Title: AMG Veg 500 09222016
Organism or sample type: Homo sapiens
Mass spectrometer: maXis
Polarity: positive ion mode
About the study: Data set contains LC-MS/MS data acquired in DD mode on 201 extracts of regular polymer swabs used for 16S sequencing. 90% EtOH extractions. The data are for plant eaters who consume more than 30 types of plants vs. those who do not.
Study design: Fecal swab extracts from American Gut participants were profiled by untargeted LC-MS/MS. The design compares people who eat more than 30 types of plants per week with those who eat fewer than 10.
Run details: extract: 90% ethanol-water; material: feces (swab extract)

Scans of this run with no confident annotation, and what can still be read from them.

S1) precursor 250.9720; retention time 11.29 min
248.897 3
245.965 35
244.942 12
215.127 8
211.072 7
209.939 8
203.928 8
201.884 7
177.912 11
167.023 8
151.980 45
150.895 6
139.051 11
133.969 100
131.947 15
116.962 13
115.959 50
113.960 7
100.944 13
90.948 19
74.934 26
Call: Reads as inorganic or metal-containing ion. (p = 0.80)

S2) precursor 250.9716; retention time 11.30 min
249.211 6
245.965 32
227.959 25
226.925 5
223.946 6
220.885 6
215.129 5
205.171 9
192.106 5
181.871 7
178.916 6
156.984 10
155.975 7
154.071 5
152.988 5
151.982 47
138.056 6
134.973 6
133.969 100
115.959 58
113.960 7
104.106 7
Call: Reads as inorganic or metal-containing ion. (p = 0.80)

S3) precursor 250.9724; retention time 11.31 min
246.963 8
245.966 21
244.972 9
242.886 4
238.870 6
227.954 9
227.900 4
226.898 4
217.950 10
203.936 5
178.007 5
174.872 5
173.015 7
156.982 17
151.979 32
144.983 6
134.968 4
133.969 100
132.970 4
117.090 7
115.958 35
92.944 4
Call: Reads as inorganic or metal-containing ion. (p = 0.80)

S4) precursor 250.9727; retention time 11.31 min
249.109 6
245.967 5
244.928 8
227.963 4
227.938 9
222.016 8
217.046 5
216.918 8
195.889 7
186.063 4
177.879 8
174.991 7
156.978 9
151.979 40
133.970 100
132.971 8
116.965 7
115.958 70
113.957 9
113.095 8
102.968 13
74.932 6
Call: Reads as inorganic or metal-containing ion. (p = 0.80)

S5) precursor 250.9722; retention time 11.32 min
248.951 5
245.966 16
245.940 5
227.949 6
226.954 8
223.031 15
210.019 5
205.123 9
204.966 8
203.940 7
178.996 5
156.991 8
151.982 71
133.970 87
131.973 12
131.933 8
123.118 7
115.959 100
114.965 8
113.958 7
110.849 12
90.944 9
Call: Reads as inorganic or metal-containing ion. (p = 0.80)

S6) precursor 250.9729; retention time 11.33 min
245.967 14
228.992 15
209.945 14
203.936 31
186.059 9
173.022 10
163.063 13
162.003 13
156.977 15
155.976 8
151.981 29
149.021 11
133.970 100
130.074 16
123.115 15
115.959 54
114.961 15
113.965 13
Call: Reads as inorganic or metal-containing ion. (p = 0.65)

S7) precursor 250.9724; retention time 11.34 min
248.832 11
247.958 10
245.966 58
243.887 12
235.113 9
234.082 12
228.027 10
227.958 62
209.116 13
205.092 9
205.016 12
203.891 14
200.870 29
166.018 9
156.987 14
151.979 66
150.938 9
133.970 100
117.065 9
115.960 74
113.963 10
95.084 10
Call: Reads as inorganic or metal-containing ion. (p = 0.80)

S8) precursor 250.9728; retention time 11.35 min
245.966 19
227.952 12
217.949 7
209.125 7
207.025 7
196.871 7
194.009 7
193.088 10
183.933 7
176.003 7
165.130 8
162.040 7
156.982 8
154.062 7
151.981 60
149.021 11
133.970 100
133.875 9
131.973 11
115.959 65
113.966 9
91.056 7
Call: Reads as inorganic or metal-containing ion. (p = 0.80)

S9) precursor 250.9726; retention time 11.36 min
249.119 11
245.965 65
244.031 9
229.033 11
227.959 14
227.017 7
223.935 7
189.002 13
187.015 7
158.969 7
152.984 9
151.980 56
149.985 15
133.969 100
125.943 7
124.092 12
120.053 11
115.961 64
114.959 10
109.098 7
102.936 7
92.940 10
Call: Reads as inorganic or metal-containing ion. (p = 0.80)

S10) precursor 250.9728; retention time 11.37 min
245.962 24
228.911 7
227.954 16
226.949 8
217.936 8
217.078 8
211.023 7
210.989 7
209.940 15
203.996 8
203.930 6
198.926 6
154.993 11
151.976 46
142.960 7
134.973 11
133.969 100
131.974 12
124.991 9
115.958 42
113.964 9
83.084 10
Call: Reads as inorganic or metal-containing ion. (p = 0.80)

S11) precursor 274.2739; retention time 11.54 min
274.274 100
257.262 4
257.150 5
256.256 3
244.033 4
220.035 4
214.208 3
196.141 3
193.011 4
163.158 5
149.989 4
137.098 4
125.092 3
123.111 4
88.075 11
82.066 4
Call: Ion formula C16H36NO2+; adduct and structure open.

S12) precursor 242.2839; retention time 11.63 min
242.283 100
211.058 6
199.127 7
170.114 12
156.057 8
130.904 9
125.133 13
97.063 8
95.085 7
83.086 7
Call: Tentative composition C16H36N+.

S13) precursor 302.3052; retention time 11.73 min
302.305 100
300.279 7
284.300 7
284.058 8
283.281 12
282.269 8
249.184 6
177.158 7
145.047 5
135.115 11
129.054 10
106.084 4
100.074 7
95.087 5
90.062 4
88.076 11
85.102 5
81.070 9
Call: Ion formula C18H40NO2+; adduct and structure open.

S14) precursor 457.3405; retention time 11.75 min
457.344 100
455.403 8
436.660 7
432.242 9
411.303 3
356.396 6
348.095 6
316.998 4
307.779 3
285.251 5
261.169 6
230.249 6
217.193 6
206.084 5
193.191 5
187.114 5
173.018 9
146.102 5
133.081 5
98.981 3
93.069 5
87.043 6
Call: By mass alone: 93.069 C7H9+, 87.043 C4H7O2+.

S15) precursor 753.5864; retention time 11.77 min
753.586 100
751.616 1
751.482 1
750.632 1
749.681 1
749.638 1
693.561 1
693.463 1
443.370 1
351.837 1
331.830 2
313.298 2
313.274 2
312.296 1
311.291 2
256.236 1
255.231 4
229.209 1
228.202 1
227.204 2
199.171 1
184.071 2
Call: Losses from the precursor: C2H4O2 to 693.561.

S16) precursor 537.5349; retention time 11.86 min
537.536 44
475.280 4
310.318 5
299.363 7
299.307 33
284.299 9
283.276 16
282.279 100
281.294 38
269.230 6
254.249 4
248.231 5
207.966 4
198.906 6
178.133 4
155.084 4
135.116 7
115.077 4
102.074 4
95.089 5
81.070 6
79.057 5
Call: Tentatively N-[2-(hexadecanoylamino)ethyl]hexadecanamide, CCCCCCCCCCCCCCCC(=O)NCCNC(=O)CCCCCCCCCCCCCCC or a related isomer (C34H68N2O2, [M+H]+). A better scan would help confirm this. (p = 0.67).
Structure candidates for C34H68N2O2 [M+H]+, most likely first: 0.67 N-[2-(hexadecanoylamino)ethyl]hexadecanamide, CCCCCCCCCCCCCCCC(=O)NCCNC(=O)CCCCCCCCCCCCCCC; 0.33 something else
Peak assignments: m/z 537.536 C34H69N2O2+ (precursor); m/z 282.279 C18H36NO+; m/z 281.294 C18H37N2+; m/z 135.116 C10H15+; m/z 81.070 C6H9+

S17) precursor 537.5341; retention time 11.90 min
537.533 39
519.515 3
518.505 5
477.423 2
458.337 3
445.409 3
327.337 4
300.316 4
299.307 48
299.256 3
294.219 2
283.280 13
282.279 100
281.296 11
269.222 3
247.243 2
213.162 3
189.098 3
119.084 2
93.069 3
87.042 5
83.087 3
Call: Tentatively N-[2-(hexadecanoylamino)ethyl]hexadecanamide, CCCCCCCCCCCCCCCC(=O)NCCNC(=O)CCCCCCCCCCCCCCC or a related isomer (C34H68N2O2, [M+H]+). Likely class: Fatty Acyls. (p = 0.51).
Structure candidates for C34H68N2O2 [M+H]+, most likely first: 0.40 N-[2-(hexadecanoylamino)ethyl]hexadecanamide, CCCCCCCCCCCCCCCC(=O)NCCNC(=O)CCCCCCCCCCCCCCC; 0.60 something else
Peak assignments: m/z 537.533 C34H69N2O2+ (precursor); m/z 282.279 C18H36NO+

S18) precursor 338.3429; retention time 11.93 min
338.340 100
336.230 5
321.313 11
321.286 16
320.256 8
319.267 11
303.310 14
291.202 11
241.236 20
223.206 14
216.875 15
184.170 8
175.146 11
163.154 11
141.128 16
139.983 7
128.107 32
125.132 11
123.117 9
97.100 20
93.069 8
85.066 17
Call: Tentative composition C22H44NO+. A better scan would help confirm this.

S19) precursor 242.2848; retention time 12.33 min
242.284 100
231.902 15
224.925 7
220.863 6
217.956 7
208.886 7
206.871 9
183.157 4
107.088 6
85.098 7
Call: Ion formula C16H36N+; adduct and structure open. A better scan would help confirm this.

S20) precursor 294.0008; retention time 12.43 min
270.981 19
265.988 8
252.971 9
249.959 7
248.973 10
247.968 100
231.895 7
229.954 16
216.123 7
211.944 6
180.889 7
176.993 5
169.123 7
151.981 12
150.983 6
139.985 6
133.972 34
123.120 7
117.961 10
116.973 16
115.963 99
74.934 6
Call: Reads as inorganic or metal-containing ion. (p = 0.80)

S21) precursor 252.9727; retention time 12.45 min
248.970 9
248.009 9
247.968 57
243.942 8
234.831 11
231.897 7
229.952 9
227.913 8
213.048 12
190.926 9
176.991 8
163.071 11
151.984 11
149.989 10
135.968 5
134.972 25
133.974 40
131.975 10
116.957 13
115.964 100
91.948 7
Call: Reads as inorganic or metal-containing ion. (p = 0.80)

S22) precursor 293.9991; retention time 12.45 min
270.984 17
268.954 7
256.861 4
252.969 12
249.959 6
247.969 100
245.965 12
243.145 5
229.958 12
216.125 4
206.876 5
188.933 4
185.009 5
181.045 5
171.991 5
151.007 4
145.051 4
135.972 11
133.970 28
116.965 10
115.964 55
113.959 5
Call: Reads as inorganic or metal-containing ion. (p = 0.80)
